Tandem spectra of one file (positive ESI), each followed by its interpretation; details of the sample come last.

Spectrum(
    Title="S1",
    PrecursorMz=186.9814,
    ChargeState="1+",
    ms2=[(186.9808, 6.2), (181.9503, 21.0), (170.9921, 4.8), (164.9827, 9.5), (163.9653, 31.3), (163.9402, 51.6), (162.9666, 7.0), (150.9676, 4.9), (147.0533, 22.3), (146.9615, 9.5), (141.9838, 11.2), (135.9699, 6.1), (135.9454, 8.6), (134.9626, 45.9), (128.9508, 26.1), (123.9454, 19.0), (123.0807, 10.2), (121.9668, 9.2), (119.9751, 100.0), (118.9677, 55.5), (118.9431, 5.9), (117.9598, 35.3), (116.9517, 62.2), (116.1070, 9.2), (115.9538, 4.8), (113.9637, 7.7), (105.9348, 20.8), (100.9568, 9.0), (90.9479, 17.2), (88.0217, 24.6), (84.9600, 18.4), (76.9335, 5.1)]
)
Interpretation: Likely inorganic or metal-containing ion. (p = 0.80). Eluted at 298 s.

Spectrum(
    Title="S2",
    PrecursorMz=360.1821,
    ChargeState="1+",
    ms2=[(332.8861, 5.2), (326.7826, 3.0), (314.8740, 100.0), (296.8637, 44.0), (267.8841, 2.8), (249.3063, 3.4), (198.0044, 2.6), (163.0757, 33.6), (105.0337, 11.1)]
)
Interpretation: Tentative composition C20H26NO5+. Much of the strong signal is not assigned to this ion. Eluted at 245 s.

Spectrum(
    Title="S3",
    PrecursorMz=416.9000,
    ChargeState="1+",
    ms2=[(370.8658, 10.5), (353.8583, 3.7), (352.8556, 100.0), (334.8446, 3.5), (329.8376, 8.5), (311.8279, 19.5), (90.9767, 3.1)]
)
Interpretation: Likely inorganic or metal-containing ion. (p = 0.80). Eluted at 275 s.

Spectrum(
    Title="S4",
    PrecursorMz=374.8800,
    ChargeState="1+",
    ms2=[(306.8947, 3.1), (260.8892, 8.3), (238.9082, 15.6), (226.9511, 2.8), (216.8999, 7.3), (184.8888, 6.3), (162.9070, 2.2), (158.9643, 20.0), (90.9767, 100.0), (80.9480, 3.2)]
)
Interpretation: Likely inorganic or metal-containing ion. (p = 0.80). Eluted at 351 s.

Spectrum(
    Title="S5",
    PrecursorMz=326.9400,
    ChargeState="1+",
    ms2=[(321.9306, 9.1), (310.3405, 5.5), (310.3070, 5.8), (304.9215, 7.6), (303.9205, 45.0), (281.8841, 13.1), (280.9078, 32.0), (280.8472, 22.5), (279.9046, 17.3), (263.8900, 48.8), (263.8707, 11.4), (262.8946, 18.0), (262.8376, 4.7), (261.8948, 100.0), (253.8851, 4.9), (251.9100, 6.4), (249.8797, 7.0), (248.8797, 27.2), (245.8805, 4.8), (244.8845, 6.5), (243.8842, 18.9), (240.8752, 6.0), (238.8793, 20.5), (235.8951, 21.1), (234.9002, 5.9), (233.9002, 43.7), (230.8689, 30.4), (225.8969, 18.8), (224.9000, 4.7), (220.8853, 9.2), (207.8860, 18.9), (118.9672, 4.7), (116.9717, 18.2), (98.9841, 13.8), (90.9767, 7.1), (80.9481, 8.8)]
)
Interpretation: Likely inorganic or metal-containing ion. (p = 0.80). Eluted at 359 s.

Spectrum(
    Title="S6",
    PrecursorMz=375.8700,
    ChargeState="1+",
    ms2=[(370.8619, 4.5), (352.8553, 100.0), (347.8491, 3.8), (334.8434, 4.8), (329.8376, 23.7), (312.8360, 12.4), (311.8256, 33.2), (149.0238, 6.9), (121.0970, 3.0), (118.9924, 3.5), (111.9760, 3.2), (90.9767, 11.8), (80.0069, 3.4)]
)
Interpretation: Likely inorganic or metal-containing ion. (p = 0.80). Eluted at 272 s.

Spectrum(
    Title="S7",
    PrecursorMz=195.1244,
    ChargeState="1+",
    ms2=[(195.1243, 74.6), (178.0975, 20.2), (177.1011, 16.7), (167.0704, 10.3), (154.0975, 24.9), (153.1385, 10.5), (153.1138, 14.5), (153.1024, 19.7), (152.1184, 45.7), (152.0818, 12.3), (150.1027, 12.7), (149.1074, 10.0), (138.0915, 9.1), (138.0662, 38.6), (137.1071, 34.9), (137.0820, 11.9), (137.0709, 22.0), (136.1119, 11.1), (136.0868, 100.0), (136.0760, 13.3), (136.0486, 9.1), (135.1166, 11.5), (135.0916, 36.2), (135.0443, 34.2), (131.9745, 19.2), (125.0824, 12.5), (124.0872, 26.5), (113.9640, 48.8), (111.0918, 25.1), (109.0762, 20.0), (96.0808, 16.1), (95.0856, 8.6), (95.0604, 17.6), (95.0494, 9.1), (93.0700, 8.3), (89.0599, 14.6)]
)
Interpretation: Tentative composition C9H15N4O+. The call may need more than this one scan. (p = 0.75). Eluted at 348 s.
Peak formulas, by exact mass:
- 195.1243 = C9H15N4O+ precursor
- 178.0975 = C9H12N3O+ loss of NH3
- 154.0975 = C7H12N3O+ loss of C2H3N
- 153.1138 = C7H13N4+ loss of C2H2O
- 153.1024 = C8H13N2O+ loss of CH2N2
- 152.1184 = C8H14N3+ loss of HNCO
- 152.0818 = C7H10N3O+ loss of C2H5N
- 150.1027 = C8H12N3+ loss of CH3NO
- 138.0915 = C8H12NO+ loss of CH3N3
- 138.0662 = C6H8N3O+ loss of C3H7N
- 137.1071 = C8H13N2+ loss of CH2N2O
- 137.0820 = C6H9N4+ loss of C3H6O
- 137.0709 = C7H9N2O+ loss of C2H6N2
- 136.0868 = C7H10N3+ loss of C2H5NO
- 136.0760 = C8H10NO+ loss of CH5N3
- 135.0916 = C8H11N2+ loss of CH4N2O
- 125.0824 = C5H9N4+ loss of C4H6O
- 124.0872 = C6H10N3+ loss of C3H5NO
- 111.0918 = C6H11N2+ loss of C3H4N2O
- 109.0762 = C6H9N2+ loss of C3H6N2O
- 96.0808 = C6H10N+ loss of C3H5N3O
- 95.0856 = C7H11+
- 95.0604 = C5H7N2+
- 95.0494 = C6H7O+
- 93.0700 = C7H9+
Structure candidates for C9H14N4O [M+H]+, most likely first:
- N#CCCN(CCC#N)CCC(N)=O (in silico), p=0.12
- other, p=0.88

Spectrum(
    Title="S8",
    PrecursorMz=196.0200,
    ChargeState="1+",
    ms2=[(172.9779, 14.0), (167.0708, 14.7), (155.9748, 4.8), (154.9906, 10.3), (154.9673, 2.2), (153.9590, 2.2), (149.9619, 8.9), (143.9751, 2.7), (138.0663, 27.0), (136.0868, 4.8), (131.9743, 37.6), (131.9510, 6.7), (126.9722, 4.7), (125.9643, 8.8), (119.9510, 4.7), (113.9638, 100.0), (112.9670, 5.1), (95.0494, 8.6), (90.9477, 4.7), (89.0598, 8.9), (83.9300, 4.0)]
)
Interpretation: Likely inorganic or metal-containing ion. (p = 0.80). Eluted at 309 s.

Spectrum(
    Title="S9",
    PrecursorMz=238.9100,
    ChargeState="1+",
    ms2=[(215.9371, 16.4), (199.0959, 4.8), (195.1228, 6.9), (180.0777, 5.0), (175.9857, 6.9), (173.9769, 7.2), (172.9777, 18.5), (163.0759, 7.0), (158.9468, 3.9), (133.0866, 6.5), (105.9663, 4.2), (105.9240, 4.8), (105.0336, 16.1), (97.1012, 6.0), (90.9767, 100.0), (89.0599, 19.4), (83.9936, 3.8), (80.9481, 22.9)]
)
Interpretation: Likely inorganic or metal-containing ion. (p = 0.80). Eluted at 354 s.

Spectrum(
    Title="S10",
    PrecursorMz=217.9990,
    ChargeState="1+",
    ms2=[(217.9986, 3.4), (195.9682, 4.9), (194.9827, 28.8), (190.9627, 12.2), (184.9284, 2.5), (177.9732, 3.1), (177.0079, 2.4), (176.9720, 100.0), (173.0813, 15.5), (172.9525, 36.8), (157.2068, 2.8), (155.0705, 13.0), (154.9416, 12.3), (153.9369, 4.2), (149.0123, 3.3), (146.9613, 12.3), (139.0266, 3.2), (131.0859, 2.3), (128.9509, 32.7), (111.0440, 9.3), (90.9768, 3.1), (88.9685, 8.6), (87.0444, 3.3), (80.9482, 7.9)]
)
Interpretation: Likely inorganic or metal-containing ion. (p = 0.80). Eluted at 281 s.

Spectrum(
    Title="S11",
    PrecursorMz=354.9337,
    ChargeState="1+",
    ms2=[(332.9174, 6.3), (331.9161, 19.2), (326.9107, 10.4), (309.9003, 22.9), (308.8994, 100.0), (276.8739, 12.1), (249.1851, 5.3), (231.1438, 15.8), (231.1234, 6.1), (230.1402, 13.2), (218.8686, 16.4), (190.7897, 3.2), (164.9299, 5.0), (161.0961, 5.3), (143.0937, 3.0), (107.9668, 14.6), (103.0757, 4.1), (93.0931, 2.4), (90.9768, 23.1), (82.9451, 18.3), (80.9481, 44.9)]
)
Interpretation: Likely inorganic or metal-containing ion. (p = 0.80). Eluted at 354 s.

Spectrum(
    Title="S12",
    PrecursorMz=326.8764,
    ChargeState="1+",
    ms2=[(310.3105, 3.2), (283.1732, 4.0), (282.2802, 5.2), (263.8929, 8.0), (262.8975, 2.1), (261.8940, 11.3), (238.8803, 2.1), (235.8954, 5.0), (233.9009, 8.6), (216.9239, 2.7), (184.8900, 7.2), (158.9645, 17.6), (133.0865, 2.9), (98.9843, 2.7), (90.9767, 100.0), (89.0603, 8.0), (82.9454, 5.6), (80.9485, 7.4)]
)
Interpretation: Likely inorganic or metal-containing ion. (p = 0.80). Eluted at 334 s.

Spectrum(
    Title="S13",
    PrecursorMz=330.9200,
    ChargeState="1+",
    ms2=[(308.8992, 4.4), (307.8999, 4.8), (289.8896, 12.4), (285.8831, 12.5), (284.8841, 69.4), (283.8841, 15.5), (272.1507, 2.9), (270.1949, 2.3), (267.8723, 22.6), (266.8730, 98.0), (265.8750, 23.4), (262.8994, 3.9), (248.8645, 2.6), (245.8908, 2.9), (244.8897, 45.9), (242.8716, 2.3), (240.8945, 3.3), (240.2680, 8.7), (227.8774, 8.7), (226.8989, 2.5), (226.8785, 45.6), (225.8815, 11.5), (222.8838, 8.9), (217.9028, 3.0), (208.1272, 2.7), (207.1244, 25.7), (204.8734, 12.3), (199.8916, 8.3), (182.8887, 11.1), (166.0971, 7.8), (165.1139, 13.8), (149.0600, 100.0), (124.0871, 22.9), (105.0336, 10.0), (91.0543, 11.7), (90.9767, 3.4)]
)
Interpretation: Likely inorganic or metal-containing ion. (p = 0.80). Eluted at 360 s.

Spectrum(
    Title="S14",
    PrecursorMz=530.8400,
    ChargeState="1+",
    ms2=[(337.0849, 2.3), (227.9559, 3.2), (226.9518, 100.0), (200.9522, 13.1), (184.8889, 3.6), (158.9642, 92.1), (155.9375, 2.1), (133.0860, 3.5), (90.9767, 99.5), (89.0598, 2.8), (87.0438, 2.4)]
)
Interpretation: Reads as salt cluster ion (C5H9O12Cl2Na7K+). (p = 0.85). Eluted at 348 s.

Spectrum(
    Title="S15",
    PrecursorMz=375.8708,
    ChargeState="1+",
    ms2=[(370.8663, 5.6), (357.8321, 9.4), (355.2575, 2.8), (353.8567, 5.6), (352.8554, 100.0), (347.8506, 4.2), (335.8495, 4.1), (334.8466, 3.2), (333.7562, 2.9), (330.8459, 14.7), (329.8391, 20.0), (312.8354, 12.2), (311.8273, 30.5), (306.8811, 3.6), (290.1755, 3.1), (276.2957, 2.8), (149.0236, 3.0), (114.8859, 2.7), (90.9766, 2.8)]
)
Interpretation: Likely inorganic or metal-containing ion. (p = 0.80). Eluted at 250 s.

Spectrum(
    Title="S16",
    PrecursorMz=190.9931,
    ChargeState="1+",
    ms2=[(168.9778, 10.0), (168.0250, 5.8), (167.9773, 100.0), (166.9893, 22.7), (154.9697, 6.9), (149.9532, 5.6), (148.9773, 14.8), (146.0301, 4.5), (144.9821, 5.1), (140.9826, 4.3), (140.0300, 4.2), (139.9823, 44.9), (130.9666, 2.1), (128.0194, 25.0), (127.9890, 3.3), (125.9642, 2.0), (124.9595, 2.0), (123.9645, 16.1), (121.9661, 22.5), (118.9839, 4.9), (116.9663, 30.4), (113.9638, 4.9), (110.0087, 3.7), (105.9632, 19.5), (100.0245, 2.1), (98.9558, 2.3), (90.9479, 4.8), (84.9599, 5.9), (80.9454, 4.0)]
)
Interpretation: Likely inorganic or metal-containing ion. (p = 0.80). Eluted at 239 s.

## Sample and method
Acquired on: Q Exactive
Sample metadata: run type: blank
Dataset: ONR RatStudy
MassIVE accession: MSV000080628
